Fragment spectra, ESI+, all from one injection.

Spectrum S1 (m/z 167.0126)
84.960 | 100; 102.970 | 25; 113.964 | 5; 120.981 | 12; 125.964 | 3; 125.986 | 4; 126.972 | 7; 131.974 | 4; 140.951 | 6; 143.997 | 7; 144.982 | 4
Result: Reads as inorganic or metal-containing ion. tR 7.7 min.

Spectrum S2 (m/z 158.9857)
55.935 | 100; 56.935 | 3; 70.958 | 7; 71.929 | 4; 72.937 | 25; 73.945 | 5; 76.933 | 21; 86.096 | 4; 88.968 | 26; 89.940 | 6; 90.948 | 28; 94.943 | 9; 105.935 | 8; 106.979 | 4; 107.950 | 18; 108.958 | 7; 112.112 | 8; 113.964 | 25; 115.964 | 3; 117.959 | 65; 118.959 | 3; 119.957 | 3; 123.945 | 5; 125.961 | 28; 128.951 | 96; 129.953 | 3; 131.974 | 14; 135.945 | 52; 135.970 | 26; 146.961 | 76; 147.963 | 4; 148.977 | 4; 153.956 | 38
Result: Reads as inorganic or metal-containing ion. tR 7.7 min.

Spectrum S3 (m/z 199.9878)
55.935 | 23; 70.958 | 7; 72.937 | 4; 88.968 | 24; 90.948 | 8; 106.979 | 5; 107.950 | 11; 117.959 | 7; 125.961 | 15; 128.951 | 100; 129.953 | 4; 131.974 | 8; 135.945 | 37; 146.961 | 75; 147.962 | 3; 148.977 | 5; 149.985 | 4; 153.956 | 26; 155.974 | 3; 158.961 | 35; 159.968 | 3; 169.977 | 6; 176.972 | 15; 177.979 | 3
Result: Reads as inorganic or metal-containing ion. tR 7.7 min.

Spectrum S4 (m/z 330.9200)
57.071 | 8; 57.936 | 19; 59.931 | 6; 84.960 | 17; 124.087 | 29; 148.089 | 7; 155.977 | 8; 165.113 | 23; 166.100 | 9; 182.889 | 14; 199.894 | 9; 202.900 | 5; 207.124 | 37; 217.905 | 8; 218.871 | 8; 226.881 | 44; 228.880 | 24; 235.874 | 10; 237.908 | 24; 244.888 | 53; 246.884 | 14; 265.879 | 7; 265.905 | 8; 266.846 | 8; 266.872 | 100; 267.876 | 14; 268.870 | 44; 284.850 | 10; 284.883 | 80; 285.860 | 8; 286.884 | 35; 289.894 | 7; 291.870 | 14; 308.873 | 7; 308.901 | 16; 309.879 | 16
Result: Reads as inorganic or metal-containing ion. tR 7.7 min.

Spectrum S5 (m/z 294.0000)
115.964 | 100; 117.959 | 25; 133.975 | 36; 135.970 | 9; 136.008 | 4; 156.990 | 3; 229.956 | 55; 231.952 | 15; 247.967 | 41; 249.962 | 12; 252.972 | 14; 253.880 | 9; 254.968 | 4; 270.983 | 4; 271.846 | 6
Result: Reads as inorganic or metal-containing ion. tR 7.7 min.

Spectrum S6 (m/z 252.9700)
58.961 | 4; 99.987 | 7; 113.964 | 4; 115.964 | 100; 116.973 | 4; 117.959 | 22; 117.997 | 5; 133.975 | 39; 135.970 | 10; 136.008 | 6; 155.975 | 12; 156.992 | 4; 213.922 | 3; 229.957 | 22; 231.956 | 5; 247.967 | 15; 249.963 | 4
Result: Reads as inorganic or metal-containing ion. tR 7.7 min.

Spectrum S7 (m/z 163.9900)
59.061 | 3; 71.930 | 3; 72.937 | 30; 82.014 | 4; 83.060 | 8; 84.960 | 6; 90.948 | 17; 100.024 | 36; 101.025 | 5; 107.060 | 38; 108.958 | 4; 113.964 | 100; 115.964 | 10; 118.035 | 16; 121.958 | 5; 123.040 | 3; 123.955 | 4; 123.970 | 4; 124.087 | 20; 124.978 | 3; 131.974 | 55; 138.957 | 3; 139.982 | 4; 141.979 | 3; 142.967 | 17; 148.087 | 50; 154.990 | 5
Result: Reads as inorganic or metal-containing ion. tR 7.7 min.

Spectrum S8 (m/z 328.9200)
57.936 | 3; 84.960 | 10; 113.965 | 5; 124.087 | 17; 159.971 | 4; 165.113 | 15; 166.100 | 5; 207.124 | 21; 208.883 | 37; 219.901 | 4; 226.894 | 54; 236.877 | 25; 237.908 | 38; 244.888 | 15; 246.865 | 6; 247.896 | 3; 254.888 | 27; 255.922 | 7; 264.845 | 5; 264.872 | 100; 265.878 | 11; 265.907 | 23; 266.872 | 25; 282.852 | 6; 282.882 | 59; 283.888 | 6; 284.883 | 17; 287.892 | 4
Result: Reads as inorganic or metal-containing ion. tR 7.7 min.

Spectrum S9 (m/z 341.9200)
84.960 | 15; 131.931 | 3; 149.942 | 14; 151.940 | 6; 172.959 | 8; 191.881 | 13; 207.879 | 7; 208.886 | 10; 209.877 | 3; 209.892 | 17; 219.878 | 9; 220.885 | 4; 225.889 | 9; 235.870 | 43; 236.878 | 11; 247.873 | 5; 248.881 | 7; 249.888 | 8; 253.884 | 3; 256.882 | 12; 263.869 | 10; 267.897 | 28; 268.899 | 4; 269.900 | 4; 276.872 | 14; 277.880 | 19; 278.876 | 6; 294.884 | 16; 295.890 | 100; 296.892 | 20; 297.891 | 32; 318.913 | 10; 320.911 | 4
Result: Reads as inorganic or metal-containing ion. tR 7.8 min.

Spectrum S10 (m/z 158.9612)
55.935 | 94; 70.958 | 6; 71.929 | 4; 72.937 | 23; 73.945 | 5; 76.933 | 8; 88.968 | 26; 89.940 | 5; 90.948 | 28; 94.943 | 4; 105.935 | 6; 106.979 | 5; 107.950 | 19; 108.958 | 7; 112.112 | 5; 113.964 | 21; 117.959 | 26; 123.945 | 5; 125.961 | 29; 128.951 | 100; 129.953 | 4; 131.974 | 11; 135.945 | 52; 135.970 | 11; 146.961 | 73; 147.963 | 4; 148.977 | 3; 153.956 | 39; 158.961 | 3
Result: Reads as inorganic or metal-containing ion. tR 7.8 min.

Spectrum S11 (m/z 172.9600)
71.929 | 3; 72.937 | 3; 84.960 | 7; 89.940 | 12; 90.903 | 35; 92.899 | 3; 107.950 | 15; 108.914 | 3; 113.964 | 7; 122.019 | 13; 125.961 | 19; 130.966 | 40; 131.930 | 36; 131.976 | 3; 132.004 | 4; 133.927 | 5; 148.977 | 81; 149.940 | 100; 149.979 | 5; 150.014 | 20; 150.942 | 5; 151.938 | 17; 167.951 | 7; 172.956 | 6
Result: Reads as inorganic or metal-containing ion. tR 7.8 min.

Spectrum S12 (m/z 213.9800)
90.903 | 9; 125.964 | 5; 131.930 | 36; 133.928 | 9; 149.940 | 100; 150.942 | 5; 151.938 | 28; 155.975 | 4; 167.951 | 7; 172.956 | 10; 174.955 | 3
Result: Reads as inorganic or metal-containing ion. tR 7.8 min.

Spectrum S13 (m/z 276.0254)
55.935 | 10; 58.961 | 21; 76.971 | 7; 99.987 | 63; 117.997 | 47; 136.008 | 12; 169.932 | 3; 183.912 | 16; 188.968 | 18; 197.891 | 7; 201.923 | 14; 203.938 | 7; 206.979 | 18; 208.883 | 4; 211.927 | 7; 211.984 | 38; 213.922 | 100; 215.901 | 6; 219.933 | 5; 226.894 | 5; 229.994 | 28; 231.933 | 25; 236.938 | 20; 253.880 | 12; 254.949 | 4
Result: Reads as inorganic or metal-containing ion. tR 7.8 min.

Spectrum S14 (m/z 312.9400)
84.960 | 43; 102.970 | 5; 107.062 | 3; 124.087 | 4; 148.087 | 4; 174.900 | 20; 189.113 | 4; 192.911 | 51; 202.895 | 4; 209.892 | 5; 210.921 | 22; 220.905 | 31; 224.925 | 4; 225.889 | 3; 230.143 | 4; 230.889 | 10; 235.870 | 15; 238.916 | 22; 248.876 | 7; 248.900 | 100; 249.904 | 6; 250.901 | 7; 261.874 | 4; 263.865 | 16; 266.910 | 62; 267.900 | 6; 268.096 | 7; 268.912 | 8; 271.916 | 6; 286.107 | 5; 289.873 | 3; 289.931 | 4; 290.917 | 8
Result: Reads as inorganic or metal-containing ion. tR 7.8 min.

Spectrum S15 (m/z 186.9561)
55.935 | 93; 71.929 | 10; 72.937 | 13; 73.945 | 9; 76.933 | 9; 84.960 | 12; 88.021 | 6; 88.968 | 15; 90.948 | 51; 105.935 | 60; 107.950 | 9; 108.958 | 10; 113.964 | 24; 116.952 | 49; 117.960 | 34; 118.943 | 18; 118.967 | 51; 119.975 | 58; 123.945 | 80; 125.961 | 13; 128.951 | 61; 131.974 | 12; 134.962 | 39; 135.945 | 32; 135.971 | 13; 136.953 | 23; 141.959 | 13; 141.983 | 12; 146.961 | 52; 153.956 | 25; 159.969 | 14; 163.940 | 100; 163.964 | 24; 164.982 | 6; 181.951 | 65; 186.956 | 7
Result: Reads as inorganic or metal-containing ion. tR 7.8 min.

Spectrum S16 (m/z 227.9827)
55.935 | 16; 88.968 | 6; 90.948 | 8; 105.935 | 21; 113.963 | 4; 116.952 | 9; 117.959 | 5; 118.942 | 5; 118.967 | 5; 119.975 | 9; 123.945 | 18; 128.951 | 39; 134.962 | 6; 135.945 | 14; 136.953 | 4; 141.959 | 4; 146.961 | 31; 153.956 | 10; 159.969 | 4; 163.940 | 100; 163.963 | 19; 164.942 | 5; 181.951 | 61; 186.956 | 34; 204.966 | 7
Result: Reads as inorganic or metal-containing ion. tR 7.8 min.

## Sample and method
Species: Homo sapiens
Acquired on: Q Exactive
Preparation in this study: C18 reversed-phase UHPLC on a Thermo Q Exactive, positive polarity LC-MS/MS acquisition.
Method: C18 RP-UHPLC, positive mode, Q Exactive
Material: feces
Study: ONR HumanStudy
Keywords: Sleep
